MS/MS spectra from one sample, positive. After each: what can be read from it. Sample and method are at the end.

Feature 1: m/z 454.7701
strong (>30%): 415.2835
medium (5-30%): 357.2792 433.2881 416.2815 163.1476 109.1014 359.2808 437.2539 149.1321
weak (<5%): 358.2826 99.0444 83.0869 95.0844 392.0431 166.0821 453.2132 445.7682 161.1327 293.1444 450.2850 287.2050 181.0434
Small ions: 163.1476 C12H19+, 149.1321 C11H17+, 109.1014 C8H13+. No confident formula. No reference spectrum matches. tR 6.0 min.

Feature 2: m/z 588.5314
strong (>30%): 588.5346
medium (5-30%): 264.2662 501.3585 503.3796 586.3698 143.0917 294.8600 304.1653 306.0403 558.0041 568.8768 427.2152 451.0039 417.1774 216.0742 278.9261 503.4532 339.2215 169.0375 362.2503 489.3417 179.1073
Composition C36H71NNaO3+; not identified further. Another ion of the same compound would help confirm this. tR 6.8 min.

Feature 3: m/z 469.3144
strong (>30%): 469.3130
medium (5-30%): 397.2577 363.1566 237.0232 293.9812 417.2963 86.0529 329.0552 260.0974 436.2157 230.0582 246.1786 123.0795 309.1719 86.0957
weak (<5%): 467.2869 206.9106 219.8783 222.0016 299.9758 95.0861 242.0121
Small ions: 95.0861 C7H11+, 86.0957 C5H12N+. Possible markers: 86.0957 (leucine or isoleucine immonium). No confident formula. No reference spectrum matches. tR 6.5 min.

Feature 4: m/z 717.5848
strong (>30%): 184.0733 [C5H15NO4P+]
medium (5-30%): 577.5200 578.5250 [C33H73NO4P+] 185.0764 86.0965 [C5H12N+]
weak (<5%): 579.5232 265.2520 155.0096 264.2664 124.9974
Tentatively the lipid SM 35:1;O2 (C40H81N2O6P, [M+H]+). Confidence 0.67. tR 6.8 min.

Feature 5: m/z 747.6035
strong (>30%): 184.0731 [C5H15NO4P+]
medium (5-30%): 83.0605 [C4H7N2+] 185.0776
weak (<5%): 149.1391 271.8476 465.3184 86.0972 316.1943 93.0710 153.1279 604.5215 132.9887 242.8523 727.4716 269.0210 420.7894 434.2682 132.8856 290.9235 124.9952 529.3201 691.4597
Likely formula C41H83N2O7P ([M+H]+, ion C41H84N2O7P+). Confidence 0.80. tR 6.8 min.

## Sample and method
Acquired on: maXis
Preparation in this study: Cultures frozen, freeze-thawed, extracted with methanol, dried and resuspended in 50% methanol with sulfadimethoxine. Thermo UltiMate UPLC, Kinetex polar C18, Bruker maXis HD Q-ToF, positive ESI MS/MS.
This injection: method: polar C18 reverse phase, positive ESI, maXis Q-ToF; time: 72 h anaerobic incubation; extract: methanol; run type: medium control
Title: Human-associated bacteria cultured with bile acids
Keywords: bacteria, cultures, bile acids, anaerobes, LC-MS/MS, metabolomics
